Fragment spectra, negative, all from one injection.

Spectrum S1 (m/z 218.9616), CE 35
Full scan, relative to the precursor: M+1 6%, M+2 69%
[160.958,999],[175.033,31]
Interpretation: [M-H]- of C8H6Cl2O3; best candidate, uncertain: 2,4-Dichlorophenoxyacetic acid, O=C(O)COc1ccc(Cl)cc1Cl. A better scan would help confirm this. Elutes at 49.8 min.
Structure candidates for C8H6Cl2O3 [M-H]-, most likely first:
  2,4-Dichlorophenoxyacetic acid, O=C(O)COc1ccc(Cl)cc1Cl: 65%
  not listed: 35%
Assigned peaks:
  160.958 C6H3Cl2O-

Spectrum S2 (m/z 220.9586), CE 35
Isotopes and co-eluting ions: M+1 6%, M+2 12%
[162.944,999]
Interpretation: Tentative composition C8H5Cl2O3-. What was isolated is the M+2 isotope of that ion. Elutes at 49.8 min.

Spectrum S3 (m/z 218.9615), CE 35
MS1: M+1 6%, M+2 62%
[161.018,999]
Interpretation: Tentative composition C8H5Cl2O3-. A better scan would help confirm this. Some main peaks are unassigned, so the spectrum may be mixed. Elutes at 49.8 min.

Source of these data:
Listed for the study as a whole: Jatropha curcas, blank sample
Instrument: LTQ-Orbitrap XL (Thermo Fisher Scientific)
Run details: isolate: KDRI2022_SE15_JC0003; dev stage: stage 3; organism: Jatropha curcas; tissue: fruit
Project: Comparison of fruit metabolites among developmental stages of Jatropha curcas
